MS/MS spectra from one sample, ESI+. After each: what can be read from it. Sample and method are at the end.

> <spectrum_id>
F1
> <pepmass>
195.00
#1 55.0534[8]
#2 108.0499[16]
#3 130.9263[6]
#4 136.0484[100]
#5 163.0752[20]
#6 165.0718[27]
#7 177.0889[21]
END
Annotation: Likely inorganic or metal-containing ion. A better scan would help confirm this. Estimated probability 0.78. It comes off at 204 s.

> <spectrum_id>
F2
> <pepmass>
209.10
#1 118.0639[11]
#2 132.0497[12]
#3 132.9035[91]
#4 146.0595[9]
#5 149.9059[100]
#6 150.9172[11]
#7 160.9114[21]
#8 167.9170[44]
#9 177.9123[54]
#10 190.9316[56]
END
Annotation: Likely inorganic or metal-containing ion. Estimated probability 0.80. It comes off at 204 s.

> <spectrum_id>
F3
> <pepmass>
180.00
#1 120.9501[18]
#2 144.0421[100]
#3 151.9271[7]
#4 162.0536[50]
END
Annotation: Likely inorganic or metal-containing ion. A better scan would help confirm this. Estimated probability 0.78. It comes off at 204 s.

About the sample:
Instrument: ABI Sciex 5600 TripleTOF
Preparation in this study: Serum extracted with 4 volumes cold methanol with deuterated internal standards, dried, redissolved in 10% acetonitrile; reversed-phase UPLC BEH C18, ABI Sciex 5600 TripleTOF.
Run type: standard
Sample: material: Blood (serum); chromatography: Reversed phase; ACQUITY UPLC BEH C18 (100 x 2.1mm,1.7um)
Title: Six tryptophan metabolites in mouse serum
